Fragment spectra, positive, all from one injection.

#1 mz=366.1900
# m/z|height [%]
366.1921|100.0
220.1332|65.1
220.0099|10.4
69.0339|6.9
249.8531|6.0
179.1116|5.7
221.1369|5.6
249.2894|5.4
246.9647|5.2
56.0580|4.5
Ion formula probably C19H28NO6+. A better scan would help confirm this. Elutes at 3.0 min.
Fragment ions: 366.1921: C19H28NO6+ precursor; 220.1332: C13H18NO2+; 69.0339: C4H5O+

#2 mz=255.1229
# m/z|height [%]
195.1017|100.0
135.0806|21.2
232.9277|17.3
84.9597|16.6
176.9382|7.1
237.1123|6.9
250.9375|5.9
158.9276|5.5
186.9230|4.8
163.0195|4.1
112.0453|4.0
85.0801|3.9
Ion formula probably C13H19O5+. This ion alone may not settle the call. Elutes at 4.1 min.
Fragment ions: 237.1123: C13H17O4+ (H2O lost); 195.1017: C11H15O3+ (C2H4O2 lost); 135.0806: C9H11O+

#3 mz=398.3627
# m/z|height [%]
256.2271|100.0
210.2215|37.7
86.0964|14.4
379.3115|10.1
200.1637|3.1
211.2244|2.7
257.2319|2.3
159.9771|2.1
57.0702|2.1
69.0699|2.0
Ion formula probably C24H48NO3+. Elutes at 6.4 min.
Fragment ions: 256.2271: C15H30NO2+; 210.2215: C14H28N+; 86.0964: C5H12N+

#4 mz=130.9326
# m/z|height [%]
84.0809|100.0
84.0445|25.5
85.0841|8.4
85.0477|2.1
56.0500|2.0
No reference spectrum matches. No confident formula. Elutes at 0.2 min.

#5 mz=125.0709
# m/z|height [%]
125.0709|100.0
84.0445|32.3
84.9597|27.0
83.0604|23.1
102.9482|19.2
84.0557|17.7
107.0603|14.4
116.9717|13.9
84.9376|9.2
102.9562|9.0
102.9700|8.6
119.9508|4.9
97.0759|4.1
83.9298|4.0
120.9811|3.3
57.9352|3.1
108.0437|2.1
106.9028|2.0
Ion formula probably C6H9N2O+. Elutes at 8.4 min.

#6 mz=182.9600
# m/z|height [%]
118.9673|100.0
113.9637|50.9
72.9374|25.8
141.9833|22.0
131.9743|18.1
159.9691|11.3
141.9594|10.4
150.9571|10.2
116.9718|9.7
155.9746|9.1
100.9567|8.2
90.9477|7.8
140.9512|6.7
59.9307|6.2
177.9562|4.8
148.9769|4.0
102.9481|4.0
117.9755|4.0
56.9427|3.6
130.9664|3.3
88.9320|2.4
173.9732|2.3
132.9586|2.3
Reads as inorganic or metal-containing ion. Elutes at 11.9 min.

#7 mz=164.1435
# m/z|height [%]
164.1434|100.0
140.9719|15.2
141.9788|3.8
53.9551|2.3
Ion formula probably C11H18N+. Elutes at 2.1 min.

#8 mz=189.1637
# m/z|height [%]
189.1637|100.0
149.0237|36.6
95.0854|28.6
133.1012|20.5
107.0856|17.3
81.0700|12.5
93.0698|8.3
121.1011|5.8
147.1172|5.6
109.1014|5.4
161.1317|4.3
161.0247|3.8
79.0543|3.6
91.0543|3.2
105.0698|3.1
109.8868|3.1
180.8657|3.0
The ion is C14H21+. Elutes at 5.1 min.
Fragment ions: 189.1637: C14H21+ precursor; 161.1317: C12H17+ (C2H4 lost); 147.1172: C11H15+ (C3H6 lost); 133.1012: C10H13+ (C4H8 lost); 121.1011: C9H13+ (C5H8 lost); 109.1014: C8H13+ (C6H8 lost); 107.0856: C8H11+ (C6H10 lost); 105.0698: C8H9+ (C6H12 lost); 95.0854: C7H11+ (C7H10 lost); 93.0698: C7H9+ (C7H12 lost); 91.0543: C7H7+ (C7H14 lost); 81.0700: C6H9+; 79.0543: C6H7+

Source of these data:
Species: Rattus norvegicus
MS platform: Q Exactive
Preparation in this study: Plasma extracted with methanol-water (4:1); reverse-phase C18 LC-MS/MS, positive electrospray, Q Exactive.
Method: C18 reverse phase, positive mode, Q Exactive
Material: blood plasma
Light cycle: circadian disruption
Treatment: control diet
Latitude and longitude as deposited: 40.10 N, 102.50 W
Strain: Sprague-Dawley
Time: day 60
Extract: methanol-water (4:1)
Title: ONR Primary - Rat - plasma
Tags: GNPS, ONR, sleep, metabolomics
